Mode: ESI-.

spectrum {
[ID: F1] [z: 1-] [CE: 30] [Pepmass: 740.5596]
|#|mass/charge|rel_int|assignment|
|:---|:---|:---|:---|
|1|279.233|1.00|C18H31O2-|
|2|280.236|0.66||
|3|281.247|0.05||
|4|460.320|0.04|C24H47NO5P-|
|5|478.332|0.06||
|6|479.333|0.08||
}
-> C42H79NO7P-; most likely C42H80NO7P as [M-H]-. No structure assigned. Retention time: 910 s.

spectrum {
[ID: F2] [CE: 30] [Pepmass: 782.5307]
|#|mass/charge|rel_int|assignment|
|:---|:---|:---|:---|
|1|164.161|0.13||
|2|253.217|1.00|C16H29O2-|
|3|269.304|0.14||
|4|277.792|0.13||
|5|295.950|0.14||
|6|307.265|0.28|C20H35O2-|
|7|464.322|0.16||
|8|489.519|0.14||
|9|700.532|0.21||
}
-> A weak lead: PC O-32:2, C40H78NO7P, [M-H+HCOONa]-. This ion alone may not settle the call. Retention time: 910 s.

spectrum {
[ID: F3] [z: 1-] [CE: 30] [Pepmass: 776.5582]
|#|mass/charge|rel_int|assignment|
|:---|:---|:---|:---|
|1|121.030|0.28|C7H5O2-|
|2|168.043|1.00|C4H11NO4P-|
|3|182.786|0.13||
|4|281.251|0.20||
|5|303.234|0.93|C20H31O2-|
}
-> C45H79NO7P-; most likely C45H80NO7P as [M-H]-. No structure assigned. Retention time: 910 s.

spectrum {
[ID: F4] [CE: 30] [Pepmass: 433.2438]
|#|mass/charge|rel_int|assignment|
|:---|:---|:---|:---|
|1|57.035|0.23|C3H5O-|
|2|59.014|1.00|C2H3O2-|
|3|99.045|0.27|C5H7O2-|
|4|244.976|0.64||
}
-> Ion formula probably C21H37O9-. This scan alone may not settle the call. The spectrum may be mixed. Retention time: 911 s.

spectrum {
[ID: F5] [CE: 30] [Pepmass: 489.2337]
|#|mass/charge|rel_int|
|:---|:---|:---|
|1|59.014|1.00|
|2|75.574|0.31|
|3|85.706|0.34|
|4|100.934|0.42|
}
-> Ion formula probably C23H37O11-. This ion alone may not settle the call. The spectrum may be mixed. Retention time: 911 s.

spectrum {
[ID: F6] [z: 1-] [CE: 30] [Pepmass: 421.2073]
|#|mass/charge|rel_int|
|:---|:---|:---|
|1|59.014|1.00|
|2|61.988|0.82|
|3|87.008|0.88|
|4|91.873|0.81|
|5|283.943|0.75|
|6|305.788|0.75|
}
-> Ion formula probably C19H33O10-. Much of the strong signal is not assigned to this ion. Retention time: 911 s.

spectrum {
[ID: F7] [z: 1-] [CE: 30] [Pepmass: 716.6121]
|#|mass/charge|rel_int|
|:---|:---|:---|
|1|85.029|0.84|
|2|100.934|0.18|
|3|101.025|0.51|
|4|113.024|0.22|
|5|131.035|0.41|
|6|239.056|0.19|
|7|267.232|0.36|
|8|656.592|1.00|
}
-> C42H83O8-; most likely C40H80O6 as [M+CH3COO]-. No structure assigned. What was isolated is the M+1 isotope of that ion. Retention time: 911 s.

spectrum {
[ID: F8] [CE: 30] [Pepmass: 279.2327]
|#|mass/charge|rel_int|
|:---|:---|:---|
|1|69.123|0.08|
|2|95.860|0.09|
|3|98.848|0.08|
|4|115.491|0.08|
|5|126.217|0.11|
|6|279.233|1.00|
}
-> Ion formula probably C18H31O2-. Possibly formed in the source. Retention time: 911 s.

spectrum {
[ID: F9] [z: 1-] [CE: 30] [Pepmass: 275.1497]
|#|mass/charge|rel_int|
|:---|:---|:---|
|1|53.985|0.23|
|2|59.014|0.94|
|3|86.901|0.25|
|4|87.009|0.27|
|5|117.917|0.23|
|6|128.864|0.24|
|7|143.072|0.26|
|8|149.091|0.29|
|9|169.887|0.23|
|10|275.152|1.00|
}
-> Unknown. The spectrum may be mixed. Retention time: 911 s.

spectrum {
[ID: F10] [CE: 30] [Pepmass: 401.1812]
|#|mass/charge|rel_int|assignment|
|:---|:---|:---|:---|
|1|55.963|0.18||
|2|59.014|1.00|C2H3O2-|
|3|84.342|0.16||
|4|176.984|0.19||
|5|201.302|0.18||
|6|259.565|0.18||
}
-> Ion formula probably C19H29O9-. The spectrum may be mixed. Retention time: 912 s.

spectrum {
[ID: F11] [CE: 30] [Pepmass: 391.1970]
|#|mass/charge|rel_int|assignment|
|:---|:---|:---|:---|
|1|54.003|0.14||
|2|59.014|1.00|C2H3O2-|
|3|87.009|0.20|C3H3O3-|
|4|124.889|0.13||
|5|274.774|0.17||
}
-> Ion formula probably C18H31O9-. Retention time: 912 s.

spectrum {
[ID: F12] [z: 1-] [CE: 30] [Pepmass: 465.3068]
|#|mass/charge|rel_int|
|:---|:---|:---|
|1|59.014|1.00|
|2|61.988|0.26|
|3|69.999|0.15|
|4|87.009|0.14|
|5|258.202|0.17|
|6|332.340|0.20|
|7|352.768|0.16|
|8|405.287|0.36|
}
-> Precursor loses C2H4O2 to 405.287. Formula candidates: C23H45O9- (score 0.57, explains 48%). Assuming C23H45O9-: assigned ions: 405.287 C21H41O7-, 87.009 C3H3O3-, 59.014 C2H3O2-. Retention time: 912 s.

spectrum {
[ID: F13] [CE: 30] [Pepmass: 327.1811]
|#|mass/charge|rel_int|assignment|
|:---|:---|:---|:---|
|1|53.071|0.49||
|2|57.080|0.49||
|3|59.014|1.00|C2H3O2-|
|4|73.921|0.48||
|5|87.009|0.74|C3H3O3-|
}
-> Ion formula probably C17H27O6-. The spectrum may be mixed. Retention time: 912 s.

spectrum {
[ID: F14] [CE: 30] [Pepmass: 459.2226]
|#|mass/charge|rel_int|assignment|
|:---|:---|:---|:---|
|1|59.014|1.00|C2H3O2-|
|2|97.066|0.32|C6H9O-|
|3|113.061|0.32|C6H9O2-|
|4|290.222|0.20||
}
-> Ion formula probably C22H35O10-. The spectrum may be mixed. Retention time: 912 s.

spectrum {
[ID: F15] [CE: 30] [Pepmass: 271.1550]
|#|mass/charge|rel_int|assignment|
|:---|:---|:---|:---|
|1|53.066|0.44||
|2|59.014|0.76|C2H3O2-|
|3|87.009|1.00|C3H3O3-|
|4|118.878|0.53||
|5|183.104|0.52||
|6|271.154|0.73|precursor|
}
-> Composition C14H23O5-; not identified further. This scan alone may not settle the call. The spectrum may be mixed. Retention time: 912 s.

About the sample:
Organism: Caenorhabditis elegans
Instrument: Thermo Orbitrap ID-X Tribrid
This injection: medium: NGM plates with OP50, 51 mM NaCl; genotype: osm-8(dr170) ptr-23(dr180) double mutant; method: negative mode lipidomics, C18; material: whole worms (day 1 adults); time: day 1 adult; sample source: C.Elegans tissue
Dataset: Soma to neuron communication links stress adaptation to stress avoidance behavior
